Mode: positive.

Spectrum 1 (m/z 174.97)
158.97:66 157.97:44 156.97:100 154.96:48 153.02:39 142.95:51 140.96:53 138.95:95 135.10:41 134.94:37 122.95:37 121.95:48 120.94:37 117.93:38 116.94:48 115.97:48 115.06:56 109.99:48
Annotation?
Likely inorganic or metal-containing ion. RT 4.6 min.

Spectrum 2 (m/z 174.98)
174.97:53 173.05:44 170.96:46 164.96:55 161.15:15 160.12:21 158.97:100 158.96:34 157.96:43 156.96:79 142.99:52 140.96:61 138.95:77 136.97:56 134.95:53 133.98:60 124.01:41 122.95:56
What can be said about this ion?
Likely inorganic or metal-containing ion. RT 4.9 min.

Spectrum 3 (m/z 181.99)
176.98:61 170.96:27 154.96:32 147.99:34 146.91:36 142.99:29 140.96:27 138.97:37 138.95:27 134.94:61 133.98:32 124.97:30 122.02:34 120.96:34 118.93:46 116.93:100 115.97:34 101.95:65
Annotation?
Likely inorganic or metal-containing ion. RT 5.1 min.

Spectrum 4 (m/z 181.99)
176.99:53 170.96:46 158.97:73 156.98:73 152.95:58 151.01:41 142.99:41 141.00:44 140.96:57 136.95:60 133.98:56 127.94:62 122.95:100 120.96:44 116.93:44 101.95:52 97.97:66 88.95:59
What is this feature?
Likely inorganic or metal-containing ion. RT 5.1 min.

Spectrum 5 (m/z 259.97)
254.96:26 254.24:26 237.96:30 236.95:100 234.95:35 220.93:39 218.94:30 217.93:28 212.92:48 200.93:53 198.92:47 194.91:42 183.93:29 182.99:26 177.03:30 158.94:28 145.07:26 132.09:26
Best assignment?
Likely inorganic or metal-containing ion. RT 5.2 min.

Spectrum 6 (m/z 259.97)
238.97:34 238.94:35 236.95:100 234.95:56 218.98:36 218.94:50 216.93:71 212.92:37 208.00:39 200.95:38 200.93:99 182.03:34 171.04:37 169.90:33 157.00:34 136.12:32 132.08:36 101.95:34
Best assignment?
Likely inorganic or metal-containing ion. RT 5.2 min.

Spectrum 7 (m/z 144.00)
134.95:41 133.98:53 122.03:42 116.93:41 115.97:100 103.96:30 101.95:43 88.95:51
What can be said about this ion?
Likely inorganic or metal-containing ion. RT 5.4 min.

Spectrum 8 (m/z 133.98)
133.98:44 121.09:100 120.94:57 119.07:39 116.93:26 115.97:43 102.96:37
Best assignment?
Likely inorganic or metal-containing ion. RT 6.0 min.

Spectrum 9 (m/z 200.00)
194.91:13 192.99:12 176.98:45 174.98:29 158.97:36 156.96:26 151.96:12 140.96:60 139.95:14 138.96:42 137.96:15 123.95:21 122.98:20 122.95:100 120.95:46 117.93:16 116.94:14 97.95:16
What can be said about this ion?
Likely inorganic or metal-containing ion. RT 6.0 min.

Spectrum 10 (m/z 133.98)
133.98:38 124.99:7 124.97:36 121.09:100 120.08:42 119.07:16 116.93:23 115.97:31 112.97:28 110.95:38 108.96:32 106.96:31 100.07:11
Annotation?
Likely inorganic or metal-containing ion. This scan alone may not settle the call. RT 6.0 min.

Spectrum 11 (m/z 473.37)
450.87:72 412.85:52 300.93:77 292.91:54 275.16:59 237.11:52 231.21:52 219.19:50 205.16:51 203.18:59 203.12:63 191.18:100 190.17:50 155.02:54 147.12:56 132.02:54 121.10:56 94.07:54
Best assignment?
Best ion formula, uncertain: C30H49O4+. RT 6.0 min.

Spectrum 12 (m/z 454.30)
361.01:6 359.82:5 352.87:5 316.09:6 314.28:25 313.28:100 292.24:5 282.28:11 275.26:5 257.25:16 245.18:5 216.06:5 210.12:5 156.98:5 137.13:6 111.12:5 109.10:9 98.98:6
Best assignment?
Best ion formula, uncertain: C21H45NO7P+. This scan alone may not settle the call. RT 6.1 min.

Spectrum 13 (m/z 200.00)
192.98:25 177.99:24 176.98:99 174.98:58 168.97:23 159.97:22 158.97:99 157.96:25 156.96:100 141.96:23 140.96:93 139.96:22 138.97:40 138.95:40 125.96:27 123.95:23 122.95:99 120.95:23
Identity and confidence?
Likely inorganic or metal-containing ion. RT 6.2 min.

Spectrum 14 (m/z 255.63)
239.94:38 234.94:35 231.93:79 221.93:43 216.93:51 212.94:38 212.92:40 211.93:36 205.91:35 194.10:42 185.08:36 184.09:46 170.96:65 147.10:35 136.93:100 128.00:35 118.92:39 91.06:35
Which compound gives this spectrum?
Likely inorganic or metal-containing ion. RT 6.2 min.

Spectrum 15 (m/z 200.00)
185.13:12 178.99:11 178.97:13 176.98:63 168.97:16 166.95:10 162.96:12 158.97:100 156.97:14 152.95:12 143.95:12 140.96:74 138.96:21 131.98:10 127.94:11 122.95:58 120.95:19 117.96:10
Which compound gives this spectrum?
Likely inorganic or metal-containing ion. RT 6.2 min.
